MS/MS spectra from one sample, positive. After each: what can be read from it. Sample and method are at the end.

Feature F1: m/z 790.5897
* 91.8645 ... 4
* 99.0804 ... 8 C6H11O+
* 101.0957 ... 6 C6H13O+
* 115.0753 ... 13 C6H11O2+
* 117.0910 ... 100 C6H13O2+
* 175.1331 ... 34 C9H19O3+
* 178.7831 ... 5
* 233.1751 ... 13 C12H25O4+
* 235.9256 ... 5
* 361.2387 ... 6 C22H33O4+
* 467.2251 ... 5
Result: Likely CC(O)COC(C)COC(C)COC(C)COC(C)COC(C)COC(C)COC(C)COC(C)COC(C)COC(C)COC(C)COC(C)CO (C39H80O14, [M+NH4]+). (p = 0.75). Retention time: 305 s.
Ranked candidates for C39H80O14 [M+NH4]+: CC(O)COC(C)COC(C)COC(C)COC(C)COC(C)COC(C)COC(C)COC(C)COC(C)COC(C)COC(C)COC(C)CO 75%; none of these 25%

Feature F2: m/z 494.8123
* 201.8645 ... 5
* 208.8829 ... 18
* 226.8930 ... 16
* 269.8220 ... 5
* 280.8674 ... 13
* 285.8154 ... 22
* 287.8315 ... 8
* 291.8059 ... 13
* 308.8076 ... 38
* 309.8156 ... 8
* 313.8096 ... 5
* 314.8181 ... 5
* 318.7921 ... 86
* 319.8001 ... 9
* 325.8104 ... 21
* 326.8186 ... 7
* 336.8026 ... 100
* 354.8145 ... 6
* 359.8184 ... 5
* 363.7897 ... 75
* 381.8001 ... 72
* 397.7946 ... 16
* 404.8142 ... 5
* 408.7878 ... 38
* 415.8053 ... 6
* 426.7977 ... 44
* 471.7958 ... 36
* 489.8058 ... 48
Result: Likely inorganic or metal-containing ion. (p = 0.80). Retention time: 311 s.

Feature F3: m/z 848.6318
* 89.1063 ... 5
* 115.0754 ... 13 C6H11O2+
* 117.0910 ... 100 C6H13O2+
* 125.9528 ... 7
* 143.9754 ... 6
* 149.9398 ... 7
* 175.1329 ... 37 C9H19O3+
* 233.1747 ... 8 C12H25O4+
* 380.6776 ... 6
* 387.6700 ... 8
* 512.9033 ... 7
* 621.8195 ... 6
Result: Likely CC(O)COC(C)COC(C)COC(C)COC(C)COC(C)COC(C)COC(C)COC(C)COC(C)COC(C)COC(C)COC(C)COC(C)CO (C42H86O15, [M+NH4]+). Class: Organooxygen compounds. (p = 0.75). Retention time: 312 s.
Ranked candidates for C42H86O15 [M+NH4]+: CC(O)COC(C)COC(C)COC(C)COC(C)COC(C)COC(C)COC(C)COC(C)COC(C)COC(C)COC(C)COC(C)COC(C)CO 75%; none of these 25%

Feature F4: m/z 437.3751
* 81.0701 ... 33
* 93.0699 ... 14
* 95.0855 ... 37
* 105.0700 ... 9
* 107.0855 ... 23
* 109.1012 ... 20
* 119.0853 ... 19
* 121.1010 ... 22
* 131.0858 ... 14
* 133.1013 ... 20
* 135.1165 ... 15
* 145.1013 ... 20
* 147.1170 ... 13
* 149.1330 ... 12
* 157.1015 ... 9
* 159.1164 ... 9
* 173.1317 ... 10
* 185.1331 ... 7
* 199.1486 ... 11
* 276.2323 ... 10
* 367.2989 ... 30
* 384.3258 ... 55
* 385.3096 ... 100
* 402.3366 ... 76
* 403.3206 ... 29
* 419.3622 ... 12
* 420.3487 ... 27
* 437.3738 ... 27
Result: Neutral losses: NH3 to 420.3487, H2O + NH3 to 402.3366. Candidate ion formulas, none certain: C26H49N2O3+ (80% of fragment height). The first would be C26H48N2O3 as [M+H]+. Assuming C26H49N2O3+: main product ions: 420.3487 C26H46NO3+, 419.3622 C26H47N2O2+, 402.3366 C26H44NO2+, 384.3258 C26H42NO+, 276.2323 C18H30NO+, 199.1486 C15H19+, 185.1331 C14H17+, 173.1317 C13H17+, 159.1164 C12H15+, 157.1015 C12H13+, 149.1330 C11H17+, 147.1170 C11H15+, 145.1013 C11H13+, 135.1165 C10H15+, 133.1013 C10H13+, 131.0858 C10H11+, 121.1010 C9H13+, 119.0853 C9H11+, 109.1012 C8H13+, 107.0855 C8H11+, 105.0700 C8H9+, 95.0855 C7H11+, 93.0699 C7H9+, 81.0701 C6H9+. Retention time: 312 s.

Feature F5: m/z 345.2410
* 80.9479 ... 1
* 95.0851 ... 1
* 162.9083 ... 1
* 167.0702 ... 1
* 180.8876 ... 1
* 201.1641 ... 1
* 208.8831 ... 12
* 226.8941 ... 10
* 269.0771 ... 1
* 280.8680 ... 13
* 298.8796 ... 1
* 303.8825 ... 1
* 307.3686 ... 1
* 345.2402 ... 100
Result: Ion formula C20H34NaO3+; adduct and structure open. This ion alone may not settle the call. Retention time: 313 s.

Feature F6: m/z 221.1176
* 81.0701 ... 24 C6H9+
* 90.9765 ... 7
* 91.0542 ... 5 C7H7+
* 93.0699 ... 11 C7H9+
* 95.0854 ... 27 C7H11+
* 105.0698 ... 18 C8H9+
* 107.0855 ... 16 C8H11+
* 109.1012 ... 27 C8H13+
* 119.0854 ... 22 C9H11+
* 121.1015 ... 17 C9H13+
* 123.1170 ... 12 C9H15+
* 127.1122 ... 5
* 133.1012 ... 36 C10H13+
* 135.1166 ... 12 C10H15+
* 137.0598 ... 7 C8H9O2+
* 147.1167 ... 40 C11H15+
* 149.1326 ... 5 C11H17+
* 151.0753 ... 4
* 161.0962 ... 23 C11H13O+
* 161.1326 ... 23
* 163.1482 ... 15
* 165.0548 ... 37 C9H9O3+
* 175.1116 ... 6 C12H15O+
* 175.1483 ... 10
* 179.1064 ... 25 C11H15O2+
* 203.1076 ... 6 C13H15O2+
* 203.1795 ... 100
* 221.1170 ... 36 precursor
Result: Ion formula C13H17O3+; adduct and structure open. (p = 1.00). Retention time: 314 s.

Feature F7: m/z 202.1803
* 83.0857 ... 1
* 85.0648 ... 2 C5H9O+
* 88.9685 ... 2
* 102.0914 ... 33 C5H12NO+
* 115.9592 ... 1
* 123.1169 ... 2 C9H15+
* 128.9508 ... 14
* 133.9702 ... 1
* 146.1048 ... 2
* 146.1173 ... 1
* 146.9613 ... 6
* 154.0636 ... 1
* 158.9610 ... 3
* 167.1065 ... 1
* 176.9719 ... 1
* 179.1969 ... 1
* 184.1335 ... 1
* 202.1801 ... 100 precursor
Result: Likely formula C11H23NO2 ([M+H]+, ion C11H24NO2+). (p = 0.85). Retention time: 315 s.
Ranked candidates for C11H23NO2 [M+H]+: 4-Hydroxy-1-(2-hydroxyethyl)-2,2,6,6-tetramethylpiperidine, CC1(C)CC(O)CC(C)(C)N1CCO 18%; none of these 82%

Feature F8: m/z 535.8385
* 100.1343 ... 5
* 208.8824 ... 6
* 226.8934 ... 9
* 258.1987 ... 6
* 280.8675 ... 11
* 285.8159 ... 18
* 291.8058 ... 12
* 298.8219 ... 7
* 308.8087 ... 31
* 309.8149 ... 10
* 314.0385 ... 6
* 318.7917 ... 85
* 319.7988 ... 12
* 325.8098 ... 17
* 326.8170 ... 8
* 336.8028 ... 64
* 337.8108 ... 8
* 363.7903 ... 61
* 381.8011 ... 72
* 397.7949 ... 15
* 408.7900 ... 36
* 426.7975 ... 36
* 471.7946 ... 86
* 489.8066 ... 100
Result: Likely inorganic or metal-containing ion. (p = 0.80). Retention time: 317 s.

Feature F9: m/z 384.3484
* 78.9992 ... 5
* 80.9479 ... 8
* 81.0701 ... 10 C6H9+
* 85.0651 ... 23 C5H9O+
* 93.0705 ... 6 C7H9+
* 95.0856 ... 17 C7H11+
* 97.0647 ... 7 C6H9O+
* 99.0804 ... 17 C6H11O+
* 105.8727 ... 6
* 109.1012 ... 28 C8H13+
* 121.1012 ... 7 C9H13+
* 123.1169 ... 59 C9H15+
* 135.1168 ... 10 C10H15+
* 149.1324 ... 64 C11H17+
* 205.1951 ... 100 C15H25+
* 223.2060 ... 35 C15H27O+
* 349.2740 ... 7
Result: Tentative composition C23H46NO3+. (p = 0.84). Retention time: 318 s.

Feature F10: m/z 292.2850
* 85.1013 ... 21 C6H13+
* 89.0598 ... 70
* 99.1170 ... 3
* 101.0596 ... 2
* 107.0703 ... 100 C4H11O3+
* 275.2581 ... 18 C16H35O3+
Result: [M+NH4]+ of C16H34O3; a weak lead is 2-(2-dodecoxyethoxy)ethanol, CCCCCCCCCCCCOCCOCCO or something close to it. (p = 0.54). Retention time: 331 s.
Ranked candidates for C16H34O3 [M+NH4]+: 2-(2-dodecoxyethoxy)ethanol, CCCCCCCCCCCCOCCOCCO 54%; 2-[2-(10-methylundecoxy)ethoxy]ethanol, CC(C)CCCCCCCCCOCCOCCO 4%; 2-[2-(9-methylundecoxy)ethoxy]ethanol, CCC(C)CCCCCCCCOCCOCCO 3%; none of these 39%

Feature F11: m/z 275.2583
* 75.0910 ... 4
* 80.9479 ... 6
* 82.1064 ... 4
* 85.0761 ... 5
* 85.1013 ... 53 C6H13+
* 89.0598 ... 100
* 107.0703 ... 72 C4H11O3+
* 113.0599 ... 8
* 130.0859 ... 4
Result: [M+H]+ of C16H34O3; probably 2-(2-dodecoxyethoxy)ethanol, CCCCCCCCCCCCOCCOCCO or a near isomer. (p = 0.75). Retention time: 331 s.
Ranked candidates for C16H34O3 [M+H]+: 2-(2-dodecoxyethoxy)ethanol, CCCCCCCCCCCCOCCOCCO 75%; none of these 25%

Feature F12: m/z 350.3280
* 75.0441 ... 3
* 81.0699 ... 5 C6H9+
* 85.1014 ... 28 C6H13+
* 89.0598 ... 88
* 97.0648 ... 5 C6H9O+
* 97.1011 ... 4
* 99.0438 ... 3
* 111.1174 ... 3
* 113.1327 ... 3
* 133.0857 ... 22
* 151.0965 ... 100 C6H15O4+
* 333.2997 ... 18 C19H41O4+
Result: [M+NH4]+ of C19H40O4; a weak lead is 2-[2-(2-tridecoxyethoxy)ethoxy]ethanol, CCCCCCCCCCCCCOCCOCCOCCO or something close to it. (p = 0.56). Retention time: 333 s.
Ranked candidates for C19H40O4 [M+NH4]+: 2-[2-(2-tridecoxyethoxy)ethoxy]ethanol, CCCCCCCCCCCCCOCCOCCOCCO 56%; none of these 44%

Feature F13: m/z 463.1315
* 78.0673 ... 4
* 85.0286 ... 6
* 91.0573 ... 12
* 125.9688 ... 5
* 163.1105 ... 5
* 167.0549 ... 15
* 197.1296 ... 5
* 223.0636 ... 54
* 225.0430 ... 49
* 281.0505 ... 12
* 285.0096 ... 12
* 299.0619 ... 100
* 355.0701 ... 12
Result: Small ions: 85.0286 C4H5O2+. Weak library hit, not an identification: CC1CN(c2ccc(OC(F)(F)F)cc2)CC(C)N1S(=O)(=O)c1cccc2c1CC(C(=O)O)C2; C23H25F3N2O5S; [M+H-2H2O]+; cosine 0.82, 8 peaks. Retention time: 334 s.

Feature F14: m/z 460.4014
* 81.0702 ... 25 C6H9+
* 83.0495 ... 4
* 83.0856 ... 8 C6H11+
* 95.0855 ... 43 C7H11+
* 97.0648 ... 10 C6H9O+
* 97.1013 ... 8 C7H13+
* 101.0605 ... 3
* 107.0858 ... 6 C8H11+
* 109.1013 ... 16 C8H13+
* 111.0441 ... 4
* 119.0855 ... 81 C9H11+
* 123.0804 ... 7 C8H11O+
* 123.1171 ... 6 C9H15+
* 123.8767 ... 4
* 133.0999 ... 4
* 135.0798 ... 19 C9H11O+
* 169.1589 ... 6 C11H21O+
* 197.1538 ... 9 C12H21O2+
* 198.2219 ... 13 C13H28N+
* 210.2219 ... 48 C14H28N+
* 228.2322 ... 45 C14H30NO+
* 232.1911 ... 15 C12H26NO3+
* 286.2380 ... 9 C16H32NO3+
* 406.3718 ... 5
* 424.3771 ... 10 C26H50NO3+
* 442.3884 ... 100 C26H52NO4+
* 444.5331 ... 4
* 460.3987 ... 8 precursor
Result: Tentatively the lipid Cer 26:0;O4 (C26H53NO5, [M+H]+). (p = 0.52). Retention time: 334 s.

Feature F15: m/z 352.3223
* 79.0543 ... 9 C6H7+
* 81.0701 ... 59 C6H9+
* 83.0856 ... 17 C6H11+
* 93.0699 ... 10 C7H9+
* 95.0855 ... 74 C7H11+
* 97.0649 ... 17 C6H9O+
* 97.1013 ... 11 C7H13+
* 101.0597 ... 9 C5H9O2+
* 107.0858 ... 12 C8H11+
* 109.1012 ... 48 C8H13+
* 111.0806 ... 7 C7H11O+
* 111.1170 ... 6 C8H15+
* 113.0598 ... 8 C6H9O2+
* 121.1014 ... 7 C9H13+
* 123.0809 ... 8 C8H11O+
* 123.1169 ... 30 C9H15+
* 133.1015 ... 7 C10H13+
* 135.1164 ... 7 C10H15+
* 137.0965 ... 7 C9H13O+
* 137.1322 ... 12 C10H17+
* 141.1279 ... 7 C9H17O+
* 145.1011 ... 5 C11H13+
* 151.1487 ... 6 C11H19+
* 161.1325 ... 9 C12H17+
* 307.2990 ... 6 C21H39O+
* 317.2845 ... 12 C22H37O+
* 335.2948 ... 100 C22H39O2+
* 352.3214 ... 31 precursor
Result: Tentatively the lipid FA 22:3 (C22H38O2, [M+NH4]+). (p = 0.54). Retention time: 335 s.

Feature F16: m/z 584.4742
* 81.0712 ... 4
* 85.1014 ... 15 C6H13+
* 87.0443 ... 4 C4H7O2+
* 89.0598 ... 100 C4H9O2+
* 97.0648 ... 6 C6H9O+
* 97.1013 ... 5 C7H13+
* 99.0443 ... 5 C5H7O2+
* 117.0906 ... 8 C6H13O2+
* 123.0800 ... 6 C8H11O+
* 133.0859 ... 47 C6H13O3+
* 156.0337 ... 4
* 177.1124 ... 15 C8H17O4+
* 209.8009 ... 4
* 225.7619 ... 4
* 240.2909 ... 4
* 249.1761 ... 4
* 371.2265 ... 7 C16H35O9+
* 432.2398 ... 4
* 567.4450 ... 8 C30H63O9+
Result: [M+NH4]+ of C30H62O9; a weak lead is CCCCCCCCCCCCCCOCCOCCOCCOCCOCCOCCOCCOCCO or something close to it. Class: Organooxygen compounds. (p = 0.63). Retention time: 341 s.
Ranked candidates for C30H62O9 [M+NH4]+: CCCCCCCCCCCCCCOCCOCCOCCOCCOCCOCCOCCOCCO 63%; none of these 37%

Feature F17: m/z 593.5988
* 309.3265 ... 28 C20H41N2+
* 310.3105 ... 100 C20H40NO+
* 327.3373 ... 20 C20H43N2O+
* 593.5945 ... 9 precursor
Result: [M+H]+ of C38H76N2O2; a weak lead is CCCCCCCCCCCCCCCCCC(=O)NCCNC(=O)CCCCCCCCCCCCCCCCC or something close to it. (p = 0.52). Retention time: 344 s.
Ranked candidates for C38H76N2O2 [M+H]+: CCCCCCCCCCCCCCCCCC(=O)NCCNC(=O)CCCCCCCCCCCCCCCCC 44%; none of these 56%

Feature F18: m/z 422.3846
* 83.0858 ... 5 C6H11+
* 85.1013 ... 19 C6H13+
* 89.0598 ... 100
* 95.0858 ... 4
* 97.0647 ... 11 C6H9O+
* 97.1013 ... 4 C7H13+
* 99.0441 ... 8 C5H7O2+
* 101.0596 ... 7 C5H9O2+
* 107.0699 ... 6 C4H11O3+
* 109.0647 ... 4
* 111.0442 ... 6 C6H7O2+
* 111.0802 ... 5 C7H11O+
* 113.0594 ... 6 C6H9O2+
* 115.0753 ... 5 C6H11O2+
* 119.0857 ... 4
* 123.0804 ... 8 C8H11O+
* 126.0389 ... 3
* 127.1118 ... 3
* 133.0859 ... 37
* 151.0960 ... 8 C6H15O4+
* 177.1122 ... 9
* 195.1227 ... 52 C8H19O5+
* 369.3126 ... 3
* 387.3258 ... 14
* 405.3575 ... 28 C23H49O5+
Result: [M+NH4]+ of C23H48O5; a weak lead is 2-[2-[2-(2-pentadecoxyethoxy)ethoxy]ethoxy]ethanol, CCCCCCCCCCCCCCCOCCOCCOCCOCCO or something close to it. (p = 0.54). Retention time: 349 s.
Ranked candidates for C23H48O5 [M+NH4]+: 2-[2-[2-(2-pentadecoxyethoxy)ethoxy]ethoxy]ethanol, CCCCCCCCCCCCCCCOCCOCCOCCOCCO 54%; none of these 46%

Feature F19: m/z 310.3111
* 81.0700 ... 29 C6H9+
* 83.0857 ... 52 C6H11+
* 85.1013 ... 13 C6H13+
* 86.0602 ... 8 C4H8NO+
* 93.0700 ... 12 C7H9+
* 95.0855 ... 30 C7H11+
* 97.0647 ... 9 C6H9O+
* 97.1013 ... 48 C7H13+
* 100.0757 ... 19 C5H10NO+
* 107.0855 ... 15 C8H11+
* 109.1014 ... 23 C8H13+
* 111.0803 ... 19 C7H11O+
* 111.1167 ... 32 C8H15+
* 114.0914 ... 21 C6H12NO+
* 121.1012 ... 32 C9H13+
* 123.1170 ... 10 C9H15+
* 125.0954 ... 8 C8H13O+
* 125.1321 ... 9 C9H17+
* 128.1069 ... 12 C7H14NO+
* 135.1169 ... 39 C10H15+
* 137.1328 ... 7 C10H17+
* 139.1118 ... 10 C9H15O+
* 149.1326 ... 24 C11H17+
* 163.1480 ... 11 C12H19+
* 191.1806 ... 10
* 275.2732 ... 43 C20H35+
* 293.2841 ... 40 C20H37O+
* 310.3103 ... 100 precursor
Result: Likely formula C20H39NO ([M+H]+, ion C20H40NO+). (p = 0.81). Retention time: 352 s.

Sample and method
Source: Eutypa lata
Acquired on: Q Exactive
Preparation in this study: Fungal culture extracts analysed by LC-MS on a Q Exactive.
Run details: treatment: iron added; extract: culture extract
Study: Fungal siderophores with iron-addition
